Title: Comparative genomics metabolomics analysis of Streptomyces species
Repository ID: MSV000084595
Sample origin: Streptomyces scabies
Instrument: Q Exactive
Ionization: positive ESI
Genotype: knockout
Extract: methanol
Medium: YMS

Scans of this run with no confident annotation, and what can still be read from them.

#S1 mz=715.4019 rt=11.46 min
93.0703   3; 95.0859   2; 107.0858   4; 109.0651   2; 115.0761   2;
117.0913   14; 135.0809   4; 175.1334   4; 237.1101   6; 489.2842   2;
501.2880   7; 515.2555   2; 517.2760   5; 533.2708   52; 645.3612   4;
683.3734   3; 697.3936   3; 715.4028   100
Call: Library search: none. Formula: undetermined. Low-mass fragments fit 135.0809 C9H11O+, 117.0913 C6H13O2+, 107.0858 C8H11+.

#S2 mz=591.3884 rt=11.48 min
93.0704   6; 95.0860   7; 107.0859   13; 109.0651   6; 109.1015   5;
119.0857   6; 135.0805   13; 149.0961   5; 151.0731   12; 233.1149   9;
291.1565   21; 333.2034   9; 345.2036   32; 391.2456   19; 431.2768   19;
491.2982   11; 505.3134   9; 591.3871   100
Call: C32H56NaO8+; most likely C32H56O8 as [M+Na]+. No structure assigned. This scan alone may not settle the call. Estimated probability 0.87.

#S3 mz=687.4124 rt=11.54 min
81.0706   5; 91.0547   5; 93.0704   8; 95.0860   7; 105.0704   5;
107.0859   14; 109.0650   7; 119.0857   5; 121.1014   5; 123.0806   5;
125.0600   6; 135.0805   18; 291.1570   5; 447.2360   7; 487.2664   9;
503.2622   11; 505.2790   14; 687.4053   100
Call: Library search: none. Formula: undetermined. Low-mass fragments fit 135.0805 C9H11O+, 107.0859 C8H11+, 93.0704 C7H9+.

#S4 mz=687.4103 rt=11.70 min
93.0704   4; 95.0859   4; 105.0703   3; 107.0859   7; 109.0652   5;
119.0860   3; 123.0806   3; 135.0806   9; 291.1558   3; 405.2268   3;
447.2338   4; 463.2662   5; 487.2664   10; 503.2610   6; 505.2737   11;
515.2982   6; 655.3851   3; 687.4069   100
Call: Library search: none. Formula: undetermined. Losses from the precursor: CH4O to 655.3851. Low-mass fragments fit 135.0806 C9H11O+, 109.0652 C7H9O+, 107.0859 C8H11+.

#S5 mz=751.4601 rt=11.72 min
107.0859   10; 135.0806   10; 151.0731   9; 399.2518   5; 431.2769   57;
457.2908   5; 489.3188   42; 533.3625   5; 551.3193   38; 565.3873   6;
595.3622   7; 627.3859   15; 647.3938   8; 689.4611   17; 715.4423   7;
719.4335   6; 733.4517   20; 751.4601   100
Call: Best ion formula, uncertain: C39H68NaO12+. Estimated probability 0.65.
Structure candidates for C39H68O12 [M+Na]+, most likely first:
- CCC1(C2OC(C3OC(CO)(OCCOC)C(C)CC3C)CC2C)CCC(C2(C)CCC3(CC(O)C(C)C(C(C)C(OC)C(C)C(=O)O)O3)O2)O1, p=0.10
- not listed, p=0.90

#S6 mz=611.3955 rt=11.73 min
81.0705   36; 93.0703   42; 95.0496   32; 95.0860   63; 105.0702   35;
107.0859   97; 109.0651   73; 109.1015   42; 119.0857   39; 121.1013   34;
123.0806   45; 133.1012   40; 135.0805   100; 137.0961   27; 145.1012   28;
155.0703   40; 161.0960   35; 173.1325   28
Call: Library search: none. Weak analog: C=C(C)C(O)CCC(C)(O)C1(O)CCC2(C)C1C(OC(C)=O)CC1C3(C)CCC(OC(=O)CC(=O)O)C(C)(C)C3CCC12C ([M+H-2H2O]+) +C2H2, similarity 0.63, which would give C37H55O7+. Candidate ion formulas, none certain: C37H55O7+, score 0.22. Low-mass fragments fit 135.0805 C9H11O+, 109.0651 C7H9O+, 107.0859 C8H11+.

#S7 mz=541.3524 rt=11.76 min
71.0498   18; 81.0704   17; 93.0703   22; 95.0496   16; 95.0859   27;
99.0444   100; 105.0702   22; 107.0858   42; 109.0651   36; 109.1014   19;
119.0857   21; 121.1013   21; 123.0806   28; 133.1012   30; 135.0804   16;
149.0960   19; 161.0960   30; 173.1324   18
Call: Main product ions: 161.0960 C11H13O+, 133.1012 C10H13+, 123.0806 C8H11O+, 109.0651 C7H9O+, 107.0858 C8H11+, 99.0444 C5H7O2+. Tentatively Leptomycin, CCC(C=CC1OC(=O)C=CC1C)=CC(C)CC=CC(C)=CC(C)C(=O)C(C)C(O)C(C)CC(C)=CC(=O)O or a related isomer (C33H48O6, [M+H]+). Estimated probability 0.51.
Structure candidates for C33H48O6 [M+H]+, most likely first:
- Leptomycin, CCC(C=CC1OC(=O)C=CC1C)=CC(C)CC=CC(C)=CC(C)C(=O)C(C)C(O)C(C)CC(C)=CC(=O)O, p=0.26
- CCC1OC(C(C)=CC(C)C2OC(=O)C(OC)=CC(C)=CC(C)C(O)C(C)CC=CC=CC2OC)=CC=C1C, p=0.05
- not listed, p=0.69

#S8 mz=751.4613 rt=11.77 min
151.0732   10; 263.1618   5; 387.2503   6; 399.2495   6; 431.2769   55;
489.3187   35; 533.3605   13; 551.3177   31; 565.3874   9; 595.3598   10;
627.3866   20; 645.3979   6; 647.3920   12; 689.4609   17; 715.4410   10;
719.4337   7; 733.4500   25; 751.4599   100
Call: Best ion formula, uncertain: C39H68NaO12+. Estimated probability 0.65.
Structure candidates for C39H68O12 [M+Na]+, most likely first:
- CCC1(C2OC(C3OC(CO)(OCCOC)C(C)CC3C)CC2C)CCC(C2(C)CCC3(CC(O)C(C)C(C(C)C(OC)C(C)C(=O)O)O3)O2)O1, p=0.10
- not listed, p=0.90

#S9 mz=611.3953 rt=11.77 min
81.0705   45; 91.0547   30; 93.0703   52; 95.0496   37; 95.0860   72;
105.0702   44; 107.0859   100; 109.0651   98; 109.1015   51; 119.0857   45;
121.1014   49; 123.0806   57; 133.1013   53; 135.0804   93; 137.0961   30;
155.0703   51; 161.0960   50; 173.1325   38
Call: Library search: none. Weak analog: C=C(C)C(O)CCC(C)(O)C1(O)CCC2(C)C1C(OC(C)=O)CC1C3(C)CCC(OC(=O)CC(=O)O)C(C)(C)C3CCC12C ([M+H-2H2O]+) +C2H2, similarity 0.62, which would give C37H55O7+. Candidate ion formulas, none certain: C37H55O7+, score 0.29. Low-mass fragments fit 135.0804 C9H11O+, 109.0651 C7H9O+, 107.0859 C8H11+.

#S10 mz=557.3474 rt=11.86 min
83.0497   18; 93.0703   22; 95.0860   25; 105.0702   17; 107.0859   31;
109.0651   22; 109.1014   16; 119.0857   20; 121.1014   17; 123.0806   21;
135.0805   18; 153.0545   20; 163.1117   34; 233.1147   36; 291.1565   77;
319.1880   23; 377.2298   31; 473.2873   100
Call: C33H49O7+; most likely C33H48O7 as [M+H]+. No structure assigned. Estimated probability 0.76.
Structure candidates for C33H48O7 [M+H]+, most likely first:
- Kazusamycin, CCC(C=CC1OC(=O)C=CC1C)=CC(C)CC=CC(C)=CC(CO)C(=O)C(C)C(O)C(C)CC(C)=CC(=O)O, p=0.10
- not listed, p=0.90

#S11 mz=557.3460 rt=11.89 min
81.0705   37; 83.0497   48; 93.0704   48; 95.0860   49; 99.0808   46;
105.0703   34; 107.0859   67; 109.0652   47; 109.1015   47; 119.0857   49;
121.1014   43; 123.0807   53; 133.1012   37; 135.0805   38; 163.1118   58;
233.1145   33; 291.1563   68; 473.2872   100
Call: Peaks explained: 163.1118 C11H15O+, 123.0807 C8H11O+, 107.0859 C8H11+. C33H49O7+; most likely C33H48O7 as [M+H]+. No structure assigned. Estimated probability 0.79.
Structure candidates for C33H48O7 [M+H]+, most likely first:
- Kazusamycin, CCC(C=CC1OC(=O)C=CC1C)=CC(C)CC=CC(C)=CC(CO)C(=O)C(C)C(O)C(C)CC(C)=CC(=O)O, p=0.10
- not listed, p=0.90

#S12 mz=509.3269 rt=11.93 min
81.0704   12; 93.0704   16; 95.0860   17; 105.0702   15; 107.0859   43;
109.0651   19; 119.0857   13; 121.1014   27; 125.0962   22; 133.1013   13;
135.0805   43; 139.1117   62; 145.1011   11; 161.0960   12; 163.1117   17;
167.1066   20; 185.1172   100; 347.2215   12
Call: Best ion formula, uncertain: C32H45O5+. This scan alone may not settle the call. Estimated probability 0.77.

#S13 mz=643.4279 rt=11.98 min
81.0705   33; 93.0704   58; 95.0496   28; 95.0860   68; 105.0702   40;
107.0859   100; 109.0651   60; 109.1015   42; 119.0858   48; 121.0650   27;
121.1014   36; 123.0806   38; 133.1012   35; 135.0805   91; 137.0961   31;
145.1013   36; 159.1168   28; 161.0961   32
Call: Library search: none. Candidate ion formulas, none certain: C31H63O13+, score 0.24; C32H59N4O9+, score 0.13. Low-mass fragments fit 135.0805 C9H11O+, 107.0859 C8H11+, 95.0860 C7H11+.

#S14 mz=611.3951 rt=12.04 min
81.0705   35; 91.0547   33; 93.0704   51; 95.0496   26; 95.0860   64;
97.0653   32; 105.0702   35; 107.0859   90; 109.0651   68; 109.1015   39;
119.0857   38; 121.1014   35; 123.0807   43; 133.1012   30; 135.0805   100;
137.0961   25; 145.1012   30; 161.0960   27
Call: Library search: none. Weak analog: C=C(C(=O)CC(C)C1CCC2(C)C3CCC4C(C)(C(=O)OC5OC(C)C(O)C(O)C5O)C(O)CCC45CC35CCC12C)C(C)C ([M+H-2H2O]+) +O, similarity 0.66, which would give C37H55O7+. Candidate ion formulas, none certain: C37H55O7+, score 0.42. Low-mass fragments fit 135.0805 C9H11O+, 109.0651 C7H9O+, 107.0859 C8H11+.

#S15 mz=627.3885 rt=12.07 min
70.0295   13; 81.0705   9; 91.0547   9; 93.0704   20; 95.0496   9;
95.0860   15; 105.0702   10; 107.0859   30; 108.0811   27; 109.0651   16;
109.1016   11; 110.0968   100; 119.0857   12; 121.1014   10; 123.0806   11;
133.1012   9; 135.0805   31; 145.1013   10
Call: Best ion formula, uncertain: C37H55O8+. Another ion of the same compound would help confirm this. Estimated probability 0.80.

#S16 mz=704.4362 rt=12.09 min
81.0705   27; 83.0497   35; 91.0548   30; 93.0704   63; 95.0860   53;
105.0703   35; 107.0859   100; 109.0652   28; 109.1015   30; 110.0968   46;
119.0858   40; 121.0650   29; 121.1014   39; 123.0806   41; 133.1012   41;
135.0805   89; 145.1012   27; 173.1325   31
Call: Best ion formula, uncertain: C39H62NO10+. Estimated probability 0.51.

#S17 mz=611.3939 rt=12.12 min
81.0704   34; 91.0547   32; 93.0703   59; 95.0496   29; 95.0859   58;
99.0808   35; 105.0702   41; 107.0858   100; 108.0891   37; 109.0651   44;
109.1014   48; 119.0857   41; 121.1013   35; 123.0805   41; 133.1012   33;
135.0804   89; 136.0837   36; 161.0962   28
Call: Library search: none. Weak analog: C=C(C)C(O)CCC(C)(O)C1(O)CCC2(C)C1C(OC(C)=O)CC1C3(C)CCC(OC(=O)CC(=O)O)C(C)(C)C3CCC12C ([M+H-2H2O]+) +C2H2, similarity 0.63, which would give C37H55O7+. Candidate ion formulas, none certain: C37H55O7+, score 0.73. If right, neutral C37H54O7, [M+H]+. Low-mass fragments fit 135.0804 C9H11O+, 107.0858 C8H11+, 93.0703 C7H9+.

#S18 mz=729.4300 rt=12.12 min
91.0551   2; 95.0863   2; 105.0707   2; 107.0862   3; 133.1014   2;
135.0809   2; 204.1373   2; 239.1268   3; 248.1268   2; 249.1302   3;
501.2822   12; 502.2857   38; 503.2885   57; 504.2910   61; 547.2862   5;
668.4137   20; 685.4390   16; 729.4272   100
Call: Fragment formulas: 685.4390 C37H62N2NaO8+, 668.4137 C37H59NNaO8+, 248.1268 C12H19NNaO3+, 239.1268 C11H20NaO4+, 107.0862 C8H11+. Best ion formula, uncertain: C38H62N2NaO10+. Estimated probability 0.51.

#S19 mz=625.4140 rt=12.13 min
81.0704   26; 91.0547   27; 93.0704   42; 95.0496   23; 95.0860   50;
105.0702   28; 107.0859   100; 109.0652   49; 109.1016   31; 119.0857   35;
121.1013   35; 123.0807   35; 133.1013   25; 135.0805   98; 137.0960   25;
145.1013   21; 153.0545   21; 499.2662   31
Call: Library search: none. Formula: undetermined. Low-mass fragments fit 135.0805 C9H11O+, 107.0859 C8H11+, 95.0860 C7H11+.

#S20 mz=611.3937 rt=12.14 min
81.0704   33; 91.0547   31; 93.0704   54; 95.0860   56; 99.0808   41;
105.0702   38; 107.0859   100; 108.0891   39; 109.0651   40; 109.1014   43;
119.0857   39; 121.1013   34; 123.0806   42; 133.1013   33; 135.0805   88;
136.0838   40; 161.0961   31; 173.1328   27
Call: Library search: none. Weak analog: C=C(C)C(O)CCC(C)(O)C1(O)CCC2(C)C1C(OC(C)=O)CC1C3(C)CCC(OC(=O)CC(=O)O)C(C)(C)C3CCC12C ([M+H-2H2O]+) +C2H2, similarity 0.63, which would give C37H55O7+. Candidate ion formulas, none certain: C37H55O7+, score 0.69. If right, neutral C37H54O7, [M+H]+. If C37H55O7+: fragments: 135.0805 C9H11O+, 123.0806 C8H11O+, 109.1014 C8H13+, 107.0859 C8H11+, 95.0860 C7H11+, 93.0704 C7H9+.

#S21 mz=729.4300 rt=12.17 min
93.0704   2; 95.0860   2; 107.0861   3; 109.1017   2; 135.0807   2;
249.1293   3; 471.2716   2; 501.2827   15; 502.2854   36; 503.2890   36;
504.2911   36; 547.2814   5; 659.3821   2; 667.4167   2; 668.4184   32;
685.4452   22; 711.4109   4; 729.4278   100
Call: Assigned ions: 107.0861 C8H11+, 93.0704 C7H9+. Best ion formula, uncertain: C38H62N2NaO10+.

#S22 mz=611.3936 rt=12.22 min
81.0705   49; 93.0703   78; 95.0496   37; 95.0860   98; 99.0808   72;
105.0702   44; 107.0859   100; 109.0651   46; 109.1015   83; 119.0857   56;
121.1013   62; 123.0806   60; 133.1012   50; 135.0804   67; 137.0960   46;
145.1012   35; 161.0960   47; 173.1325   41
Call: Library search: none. Candidate ion formulas, none certain: C37H55O7+, score 0.69. If right, neutral C37H54O7, [M+H]+. If C37H55O7+: assigned ions: 107.0859 C8H11+, 95.0860 C7H11+.

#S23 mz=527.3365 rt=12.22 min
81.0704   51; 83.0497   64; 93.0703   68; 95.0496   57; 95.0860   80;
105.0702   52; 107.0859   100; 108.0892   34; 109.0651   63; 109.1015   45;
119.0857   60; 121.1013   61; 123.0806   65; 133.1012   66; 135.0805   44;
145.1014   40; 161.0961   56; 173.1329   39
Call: Best ion formula, uncertain: C32H47O6+. Estimated probability 0.82.

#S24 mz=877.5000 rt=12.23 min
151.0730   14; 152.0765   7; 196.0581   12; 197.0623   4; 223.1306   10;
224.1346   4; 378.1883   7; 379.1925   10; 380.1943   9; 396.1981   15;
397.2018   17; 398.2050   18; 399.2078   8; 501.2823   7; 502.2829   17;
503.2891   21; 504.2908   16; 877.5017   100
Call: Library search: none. Formula: undetermined.

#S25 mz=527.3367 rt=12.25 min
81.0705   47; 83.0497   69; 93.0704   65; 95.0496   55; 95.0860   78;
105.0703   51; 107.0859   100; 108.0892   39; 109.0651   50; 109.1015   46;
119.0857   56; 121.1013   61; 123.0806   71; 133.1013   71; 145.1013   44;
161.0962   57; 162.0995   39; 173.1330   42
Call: Best ion formula, uncertain: C32H47O6+. Estimated probability 0.82.
